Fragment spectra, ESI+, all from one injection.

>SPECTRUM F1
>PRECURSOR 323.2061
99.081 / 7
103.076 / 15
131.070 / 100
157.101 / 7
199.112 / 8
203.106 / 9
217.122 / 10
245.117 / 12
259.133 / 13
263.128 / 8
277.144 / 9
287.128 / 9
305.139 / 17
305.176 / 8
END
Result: Tentative composition C15H31O7+. Confidence 0.59. Retention 329 s.
Annotated peaks: m/z 99.081 C6H11O+; m/z 103.076 C5H11O2+; m/z 131.070 C6H11O3+; m/z 157.101 C12H13+

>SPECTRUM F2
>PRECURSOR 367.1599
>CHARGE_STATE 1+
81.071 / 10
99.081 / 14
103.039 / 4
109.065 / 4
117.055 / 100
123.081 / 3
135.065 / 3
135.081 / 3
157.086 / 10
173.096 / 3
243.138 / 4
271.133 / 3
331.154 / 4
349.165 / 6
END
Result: Ranked ion formulas (unconfirmed): C15H27O10+ (67% of fragment height). Top candidate: [M+H]+ of C15H26O10. If C15H27O10+: fragment formulas: 157.086 C8H13O3+, 117.055 C5H9O3+, 99.081 C6H11O+, 81.071 C6H9+. Retention 325 s.

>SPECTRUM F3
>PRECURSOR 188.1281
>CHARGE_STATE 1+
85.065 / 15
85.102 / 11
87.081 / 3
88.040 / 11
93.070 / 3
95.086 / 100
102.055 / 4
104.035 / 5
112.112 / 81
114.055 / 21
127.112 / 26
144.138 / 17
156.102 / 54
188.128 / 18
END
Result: Ion C9H18NO3+, likely [M+H]+ of C9H17NO3; structure open. Confidence 0.86. Retention 357 s.
Annotated peaks: m/z 85.065 C5H9O+; m/z 85.102 C6H13+; m/z 88.040 C3H6NO2+; m/z 95.086 C7H11+ (loss of C2H7NO3); m/z 104.035 C3H6NO3+ (loss of C6H12); m/z 112.112 C7H14N+ (loss of C2H4O3); m/z 114.055 C5H8NO2+ (loss of C4H10O); m/z 127.112 C8H15O+ (loss of CH3NO2); m/z 144.138 C8H18NO+ (loss of CO2); m/z 156.102 C8H14NO2+ (loss of CH4O); m/z 188.128 precursor

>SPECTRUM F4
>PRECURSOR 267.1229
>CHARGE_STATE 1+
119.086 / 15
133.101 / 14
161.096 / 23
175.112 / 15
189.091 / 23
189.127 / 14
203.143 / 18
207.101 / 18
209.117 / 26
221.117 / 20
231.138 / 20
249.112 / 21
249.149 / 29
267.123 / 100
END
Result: Composition C14H19O5+; not identified further. Confidence 0.96. Retention 313 s.
Annotated peaks: m/z 119.086 C9H11+; m/z 161.096 C11H13O+; m/z 175.112 C12H15O+ (loss of C2H4O4); m/z 189.091 C12H13O2+ (loss of C2H6O3); m/z 189.127 C13H17O+ (loss of CH2O4); m/z 207.101 C12H15O3+ (loss of C2H4O2); m/z 209.117 C12H17O3+ (loss of C2H2O2); m/z 221.117 C13H17O3+ (loss of CH2O2); m/z 249.112 C14H17O4+ (loss of H2O); m/z 267.123 precursor

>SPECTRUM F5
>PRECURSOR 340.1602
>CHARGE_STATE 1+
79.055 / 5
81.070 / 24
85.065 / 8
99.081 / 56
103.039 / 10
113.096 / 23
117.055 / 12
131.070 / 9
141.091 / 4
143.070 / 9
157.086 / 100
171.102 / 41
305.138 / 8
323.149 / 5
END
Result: Ranked ion formulas (unconfirmed): C13H26NO9+ (68% of fragment height). If C13H26NO9+: assigned ions: 171.102 C9H15O3+, 157.086 C8H13O3+, 143.070 C7H11O3+, 141.091 C8H13O2+, 131.070 C6H11O3+, 117.055 C5H9O3+, 113.096 C7H13O+, 103.039 C4H7O3+, 99.081 C6H11O+, 85.065 C5H9O+, 81.070 C6H9+, 79.055 C6H7+. Retention 317 s.

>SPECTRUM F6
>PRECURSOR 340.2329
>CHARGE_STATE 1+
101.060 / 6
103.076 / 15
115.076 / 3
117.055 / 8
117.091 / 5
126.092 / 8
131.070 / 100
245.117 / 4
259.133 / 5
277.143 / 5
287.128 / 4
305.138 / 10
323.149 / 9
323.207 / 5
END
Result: Ion C15H34NO7+, likely [M+NH4]+ of C15H30O7; structure open. Confidence 0.88. Retention 333 s.
Annotated peaks: m/z 101.060 C5H9O2+; m/z 103.076 C5H11O2+; m/z 117.055 C5H9O3+; m/z 117.091 C6H13O2+; m/z 131.070 C6H11O3+; m/z 323.207 C15H31O7+ (loss of NH3)

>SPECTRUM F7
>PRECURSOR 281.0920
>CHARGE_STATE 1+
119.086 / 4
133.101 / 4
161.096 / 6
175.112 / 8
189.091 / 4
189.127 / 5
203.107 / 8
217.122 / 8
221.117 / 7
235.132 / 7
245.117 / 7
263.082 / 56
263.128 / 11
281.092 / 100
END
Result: Tentative composition C16H13N2O3+. This scan alone may not settle the call. Retention 333 s.

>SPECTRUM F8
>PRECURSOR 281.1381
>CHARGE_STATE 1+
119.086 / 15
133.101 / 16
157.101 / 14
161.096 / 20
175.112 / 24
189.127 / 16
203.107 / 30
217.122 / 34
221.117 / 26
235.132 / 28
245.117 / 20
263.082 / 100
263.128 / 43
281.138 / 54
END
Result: Ion C15H21O5+, likely [M+H]+ of C15H20O5; structure open. Confidence 0.92. Retention 339 s.
Annotated peaks: m/z 119.086 C9H11+; m/z 157.101 C12H13+; m/z 161.096 C11H13O+; m/z 175.112 C12H15O+; m/z 189.127 C13H17O+ (loss of C2H4O4); m/z 203.107 C13H15O2+ (loss of C2H6O3); m/z 217.122 C14H17O2+ (loss of CH2O2 + H2O); m/z 221.117 C13H17O3+ (loss of C2H4O2); m/z 235.132 C14H19O3+ (loss of CH2O2); m/z 245.117 C15H17O3+ (loss of 2 H2O); m/z 263.128 C15H19O4+ (loss of H2O); m/z 281.138 precursor

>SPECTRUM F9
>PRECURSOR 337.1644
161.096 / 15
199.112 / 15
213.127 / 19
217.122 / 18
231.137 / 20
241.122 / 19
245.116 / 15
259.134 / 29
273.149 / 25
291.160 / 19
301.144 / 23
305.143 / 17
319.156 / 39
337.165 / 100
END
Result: Ion C18H25O6+, likely [M+H]+ of C18H24O6; structure open. Confidence 0.93. Retention 338 s.
Annotated peaks: m/z 161.096 C11H13O+; m/z 199.112 C14H15O+; m/z 213.127 C15H17O+; m/z 217.122 C14H17O2+; m/z 231.137 C15H19O2+; m/z 241.122 C16H17O2+ (loss of C2H8O4); m/z 245.116 C15H17O3+ (loss of C3H8O3); m/z 259.134 C16H19O3+ (loss of C2H6O3); m/z 273.149 C17H21O3+ (loss of CH2O2 + H2O); m/z 291.160 C17H23O4+ (loss of CH2O2); m/z 301.144 C18H21O4+ (loss of 2 H2O); m/z 337.165 precursor

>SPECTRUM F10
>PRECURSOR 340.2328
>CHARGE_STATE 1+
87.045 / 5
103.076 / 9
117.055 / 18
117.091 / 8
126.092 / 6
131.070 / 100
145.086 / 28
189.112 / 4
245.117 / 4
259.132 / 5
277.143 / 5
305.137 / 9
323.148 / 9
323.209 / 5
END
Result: Ion C15H34NO7+, likely [M+NH4]+ of C15H30O7; structure open. Confidence 0.88. Retention 355 s.
Annotated peaks: m/z 87.045 C4H7O2+; m/z 103.076 C5H11O2+; m/z 117.055 C5H9O3+; m/z 117.091 C6H13O2+; m/z 131.070 C6H11O3+

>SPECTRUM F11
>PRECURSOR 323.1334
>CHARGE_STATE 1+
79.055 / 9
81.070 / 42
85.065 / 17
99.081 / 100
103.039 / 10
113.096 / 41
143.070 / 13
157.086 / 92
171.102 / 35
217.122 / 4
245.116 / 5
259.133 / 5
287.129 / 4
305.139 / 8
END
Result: Tentative composition C13H23O9+. Confidence 0.53. Retention 311 s.
Annotated peaks: m/z 79.055 C6H7+; m/z 81.070 C6H9+; m/z 85.065 C5H9O+; m/z 99.081 C6H11O+; m/z 103.039 C4H7O3+; m/z 113.096 C7H13O+; m/z 143.070 C7H11O3+; m/z 157.086 C8H13O3+; m/z 171.102 C9H15O3+

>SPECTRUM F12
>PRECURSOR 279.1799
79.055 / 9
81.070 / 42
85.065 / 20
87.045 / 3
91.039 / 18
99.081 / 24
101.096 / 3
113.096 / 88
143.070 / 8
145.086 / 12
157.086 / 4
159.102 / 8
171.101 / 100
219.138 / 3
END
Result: Ion C13H27O6+, likely [M+H]+ of C13H26O6; structure open. This scan alone may not settle the call. Confidence 0.82. Retention 357 s.
Annotated peaks: m/z 79.055 C6H7+; m/z 81.070 C6H9+; m/z 85.065 C5H9O+; m/z 91.039 C3H7O3+; m/z 99.081 C6H11O+; m/z 113.096 C7H13O+; m/z 143.070 C7H11O3+; m/z 159.102 C8H15O3+

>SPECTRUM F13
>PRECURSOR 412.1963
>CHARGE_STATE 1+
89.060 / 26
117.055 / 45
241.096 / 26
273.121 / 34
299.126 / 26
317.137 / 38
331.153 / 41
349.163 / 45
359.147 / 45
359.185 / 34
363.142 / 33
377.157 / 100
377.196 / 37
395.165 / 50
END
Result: Composition C20H30NO8+; not identified further. This scan alone may not settle the call. Retention 363 s.

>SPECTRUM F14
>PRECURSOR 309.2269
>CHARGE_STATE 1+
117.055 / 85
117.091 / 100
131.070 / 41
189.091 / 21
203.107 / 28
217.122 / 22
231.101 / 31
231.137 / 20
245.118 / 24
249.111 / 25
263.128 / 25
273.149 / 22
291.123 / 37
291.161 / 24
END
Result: Ion C15H33O6+, likely [M+H]+ of C15H32O6; structure open. Retention 316 s.

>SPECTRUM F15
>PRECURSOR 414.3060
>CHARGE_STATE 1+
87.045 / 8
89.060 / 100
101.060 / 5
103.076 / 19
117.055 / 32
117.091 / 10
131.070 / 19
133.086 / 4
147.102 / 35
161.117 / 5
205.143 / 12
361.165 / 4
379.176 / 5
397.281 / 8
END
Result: Ion C19H44NO8+, likely [M+NH4]+ of C19H40O8; structure open. Confidence 0.89. Retention 345 s.
Annotated peaks: m/z 87.045 C4H7O2+; m/z 89.060 C4H9O2+; m/z 101.060 C5H9O2+; m/z 103.076 C5H11O2+; m/z 117.055 C5H9O3+; m/z 117.091 C6H13O2+; m/z 131.070 C6H11O3+; m/z 147.102 C7H15O3+; m/z 161.117 C8H17O3+; m/z 205.143 C10H21O4+; m/z 397.281 C19H41O8+ (loss of NH3)

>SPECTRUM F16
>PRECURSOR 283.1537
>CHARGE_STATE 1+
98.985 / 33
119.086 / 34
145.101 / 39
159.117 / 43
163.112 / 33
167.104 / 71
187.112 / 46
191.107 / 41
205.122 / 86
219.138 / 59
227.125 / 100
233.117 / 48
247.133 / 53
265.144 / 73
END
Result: Ion C15H23O5+, likely [M+H]+ of C15H22O5; structure open. Confidence 0.83. Retention 356 s.
Annotated peaks: m/z 119.086 C9H11+; m/z 159.117 C12H15+; m/z 163.112 C11H15O+; m/z 187.112 C13H15O+ (loss of C2H8O4); m/z 191.107 C12H15O2+ (loss of C3H8O3); m/z 205.122 C13H17O2+ (loss of C2H6O3); m/z 219.138 C14H19O2+ (loss of CH2O2 + H2O); m/z 233.117 C14H17O3+ (loss of CH6O2); m/z 247.133 C15H19O3+ (loss of 2 H2O); m/z 265.144 C15H21O4+ (loss of H2O)

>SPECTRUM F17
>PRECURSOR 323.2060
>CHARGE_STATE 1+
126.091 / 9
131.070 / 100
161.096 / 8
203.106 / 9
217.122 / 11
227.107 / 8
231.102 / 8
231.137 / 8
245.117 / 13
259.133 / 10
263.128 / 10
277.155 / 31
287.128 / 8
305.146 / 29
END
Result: Tentative composition C15H31O7+. Retention 358 s.

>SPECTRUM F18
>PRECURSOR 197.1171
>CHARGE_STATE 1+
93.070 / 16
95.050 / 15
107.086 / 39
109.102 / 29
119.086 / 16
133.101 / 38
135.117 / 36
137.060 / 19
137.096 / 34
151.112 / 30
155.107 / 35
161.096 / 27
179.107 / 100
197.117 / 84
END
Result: Likely Loliolide, CC1(C)CC(O)CC2(C)OC(=O)C=C12 or a close isomer (C11H16O3, [M+H]+). Confidence 0.78. Retention 313 s.
Ranked candidates for C11H16O3 [M+H]+: Loliolide, CC1(C)CC(O)CC2(C)OC(=O)C=C12 (41%); other (59%)
Annotated peaks: m/z 93.070 C7H9+; m/z 95.050 C6H7O+; m/z 107.086 C8H11+ (loss of C3H6O3); m/z 109.102 C8H13+ (loss of C3H4O3); m/z 119.086 C9H11+ (loss of C2H6O3); m/z 135.117 C10H15+ (loss of CH2O3); m/z 137.060 C8H9O2+ (loss of C3H8O); m/z 137.096 C9H13O+ (loss of C2H4O2); m/z 151.112 C10H15O+ (loss of CH2O2); m/z 155.107 C9H15O2+ (loss of C2H2O); m/z 161.096 C11H13O+ (loss of 2 H2O); m/z 179.107 C11H15O2+ (loss of H2O); m/z 197.117 precursor

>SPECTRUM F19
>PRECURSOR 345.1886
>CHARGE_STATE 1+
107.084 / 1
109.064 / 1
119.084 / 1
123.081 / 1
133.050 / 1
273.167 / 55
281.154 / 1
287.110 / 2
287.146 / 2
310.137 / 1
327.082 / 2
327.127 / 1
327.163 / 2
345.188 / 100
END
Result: Ion C15H30NaO7+, likely [M+Na]+ of C15H30O7; structure open. Confidence 0.90. Retention 328 s.
Ranked candidates for C15H30O7 [M+Na]+: CC(O)COC(C)COC(C)COC(C)COCCC(=O)O (22%); CC(O)COC(C)COC(C)COC(C)COC(C)C(=O)O (in silico) (12%); CCCCOCCOCCOCCOCCOCCC(=O)O (7%); other (59%)
Annotated peaks: m/z 273.167 C12H26NaO5+ (loss of C3H4O2); m/z 287.110 C11H20NaO7+ (loss of C4H10); m/z 345.188 precursor

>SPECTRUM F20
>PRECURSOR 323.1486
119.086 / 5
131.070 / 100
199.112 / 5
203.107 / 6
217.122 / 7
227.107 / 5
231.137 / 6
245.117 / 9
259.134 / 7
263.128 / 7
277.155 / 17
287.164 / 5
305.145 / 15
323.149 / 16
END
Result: Ion C17H23O6+, likely [M+H]+ of C17H22O6; structure open. Confidence 0.84. Retention 362 s.
Annotated peaks: m/z 119.086 C9H11+; m/z 131.070 C6H11O3+; m/z 199.112 C14H15O+; m/z 203.107 C13H15O2+; m/z 217.122 C14H17O2+; m/z 227.107 C15H15O2+ (loss of C2H8O4); m/z 231.137 C15H19O2+ (loss of C2H4O4); m/z 245.117 C15H17O3+ (loss of C2H6O3); m/z 259.134 C16H19O3+ (loss of CH2O2 + H2O); m/z 263.128 C15H19O4+ (loss of C2H4O2); m/z 323.149 precursor

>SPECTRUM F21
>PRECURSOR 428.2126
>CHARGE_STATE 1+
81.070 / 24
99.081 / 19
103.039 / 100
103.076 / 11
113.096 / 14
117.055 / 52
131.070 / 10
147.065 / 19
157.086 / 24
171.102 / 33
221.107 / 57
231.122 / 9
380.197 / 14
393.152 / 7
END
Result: Fragments with one fitting formula: 171.102 C9H15O3+, 157.086 C8H13O3+, 147.065 C6H11O4+, 131.070 C6H11O3+, 117.055 C5H9O3+, 113.096 C7H13O+, 103.076 C5H11O2+, 103.039 C4H7O3+, 99.081 C6H11O+. Retention 346 s.

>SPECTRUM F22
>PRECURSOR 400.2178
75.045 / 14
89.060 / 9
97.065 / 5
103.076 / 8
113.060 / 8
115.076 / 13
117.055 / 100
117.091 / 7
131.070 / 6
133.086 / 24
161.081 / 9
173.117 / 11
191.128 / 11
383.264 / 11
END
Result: Ion C16H34NO10+, likely [M+NH4]+ of C16H30O10; structure open. Confidence 0.71. Retention 309 s.
Ranked candidates for C16H30O10 [M+NH4]+: COC(=O)COCCOCCOCCOCCOCCOCC(=O)OC (30%); O=C(O)CCOCCOCCOCCOCCOCCOCCC(=O)O (26%); other (44%)
Annotated peaks: m/z 75.045 C3H7O2+; m/z 89.060 C4H9O2+; m/z 97.065 C6H9O+; m/z 103.076 C5H11O2+; m/z 113.060 C6H9O2+; m/z 115.076 C6H11O2+; m/z 117.055 C5H9O3+; m/z 117.091 C6H13O2+; m/z 131.070 C6H11O3+; m/z 161.081 C7H13O4+; m/z 173.117 C9H17O3+; m/z 191.128 C9H19O4+

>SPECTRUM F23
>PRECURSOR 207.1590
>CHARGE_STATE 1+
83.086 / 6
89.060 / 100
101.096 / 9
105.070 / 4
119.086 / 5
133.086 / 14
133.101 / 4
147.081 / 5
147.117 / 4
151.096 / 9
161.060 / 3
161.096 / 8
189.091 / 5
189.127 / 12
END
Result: Likely Triethylene glycol monobutyl ether, CCCCOCCOCCOCCO or a close isomer (C10H22O4, [M+H]+). Likely class: Organooxygen compounds. Confidence 0.73. Retention 311 s.
Ranked candidates for C10H22O4 [M+H]+: Triethylene glycol monobutyl ether, CCCCOCCOCCOCCO (27%); other (73%)
Annotated peaks: m/z 83.086 C6H11+; m/z 89.060 C4H9O2+; m/z 101.096 C6H13O+; m/z 119.086 C9H11+ (loss of CH12O4); m/z 151.096 C6H15O4+ (loss of C4H8)

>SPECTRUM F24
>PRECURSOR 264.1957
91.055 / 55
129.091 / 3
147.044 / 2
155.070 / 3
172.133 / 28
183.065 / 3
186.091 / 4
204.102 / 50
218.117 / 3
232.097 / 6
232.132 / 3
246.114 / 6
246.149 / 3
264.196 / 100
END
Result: Tentative composition C16H26NO2+. Confidence 0.81. Retention 315 s.
Annotated peaks: m/z 91.055 C7H7+; m/z 129.091 C7H13O2+; m/z 172.133 C9H18NO2+ (loss of C7H8); m/z 264.196 precursor

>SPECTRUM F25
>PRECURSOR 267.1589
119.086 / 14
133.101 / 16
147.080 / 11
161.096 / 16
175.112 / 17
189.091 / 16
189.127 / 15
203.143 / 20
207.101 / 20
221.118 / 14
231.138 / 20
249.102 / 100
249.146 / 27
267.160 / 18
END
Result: Ion C15H23O4+, likely [M+H]+ of C15H22O4; structure open. Confidence 0.83. Retention 341 s.
Annotated peaks: m/z 119.086 C9H11+; m/z 147.080 C10H11O+; m/z 161.096 C11H13O+; m/z 175.112 C12H15O+ (loss of C3H8O3); m/z 189.091 C12H13O2+ (loss of C3H10O2); m/z 189.127 C13H17O+ (loss of C2H6O3); m/z 203.143 C14H19O+ (loss of CH2O2 + H2O); m/z 207.101 C12H15O3+ (loss of C3H8O); m/z 221.118 C13H17O3+ (loss of C2H6O); m/z 231.138 C15H19O2+ (loss of 2 H2O); m/z 267.160 precursor

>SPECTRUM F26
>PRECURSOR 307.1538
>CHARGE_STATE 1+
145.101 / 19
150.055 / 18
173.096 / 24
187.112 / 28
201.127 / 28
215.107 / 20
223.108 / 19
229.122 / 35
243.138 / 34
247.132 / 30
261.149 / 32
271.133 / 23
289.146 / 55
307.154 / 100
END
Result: Ion C17H23O5+, likely [M+H]+ of C17H22O5; structure open. Confidence 0.71. Retention 343 s.
Ranked candidates for C17H22O5 [M+H]+: Tenulin, CC1CC2OC(=O)C3(C)C2C(OC3(C)O)C2(C)C(=O)C=CC12 (33%); other (67%)
Annotated peaks: m/z 173.096 C12H13O+; m/z 187.112 C13H15O+; m/z 201.127 C14H17O+; m/z 215.107 C14H15O2+ (loss of C3H8O3); m/z 229.122 C15H17O2+ (loss of C2H6O3); m/z 243.138 C16H19O2+ (loss of CH2O2 + H2O); m/z 261.149 C16H21O3+ (loss of CH2O2); m/z 271.133 C17H19O3+ (loss of 2 H2O); m/z 307.154 precursor

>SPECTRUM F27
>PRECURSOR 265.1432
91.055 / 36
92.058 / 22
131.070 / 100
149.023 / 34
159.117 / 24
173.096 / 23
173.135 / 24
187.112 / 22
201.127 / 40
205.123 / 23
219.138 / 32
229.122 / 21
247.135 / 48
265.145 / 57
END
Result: Mass differences fit 2 H2O to 229.122, CH2O2 to 219.138, C2H4O2 to 205.123, CH2O2 + H2O to 201.127. Fragments with one fitting formula: 159.117 C12H15+, 131.070 C6H11O3+, 91.055 C7H7+. Commonly read as 91.055 (benzyl or tropylium), though other structures fit. Retention 312 s.

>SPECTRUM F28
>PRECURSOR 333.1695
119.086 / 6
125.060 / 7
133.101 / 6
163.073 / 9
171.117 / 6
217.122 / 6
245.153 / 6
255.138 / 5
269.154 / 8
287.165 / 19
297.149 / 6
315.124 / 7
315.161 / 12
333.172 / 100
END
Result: Mass differences fit 2 H2O to 297.149, CH2O2 to 287.165, CH2O2 + H2O to 269.154, C6H10O5 to 171.117. Fragments with one fitting formula: 171.117 C13H15+, 125.060 C7H9O2+, 119.086 C9H11+. Retention 326 s.

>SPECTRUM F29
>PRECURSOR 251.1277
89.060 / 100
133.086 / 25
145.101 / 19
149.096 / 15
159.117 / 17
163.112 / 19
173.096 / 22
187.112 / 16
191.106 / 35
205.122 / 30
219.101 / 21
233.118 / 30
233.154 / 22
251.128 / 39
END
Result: Composition C14H19O4+; not identified further. This scan alone may not settle the call. Confidence 0.98. Retention 338 s.
Annotated peaks: m/z 149.096 C10H13O+; m/z 159.117 C12H15+ (loss of C2H4O4); m/z 163.112 C11H15O+ (loss of C3H4O3); m/z 173.096 C12H13O+ (loss of C2H6O3); m/z 187.112 C13H15O+ (loss of CH2O2 + H2O); m/z 191.106 C12H15O2+ (loss of C2H4O2); m/z 205.122 C13H17O2+ (loss of CH2O2); m/z 233.118 C14H17O3+ (loss of H2O); m/z 251.128 precursor

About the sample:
Source given for the study: environmental samples
Instrument: Q Exactive
Preparation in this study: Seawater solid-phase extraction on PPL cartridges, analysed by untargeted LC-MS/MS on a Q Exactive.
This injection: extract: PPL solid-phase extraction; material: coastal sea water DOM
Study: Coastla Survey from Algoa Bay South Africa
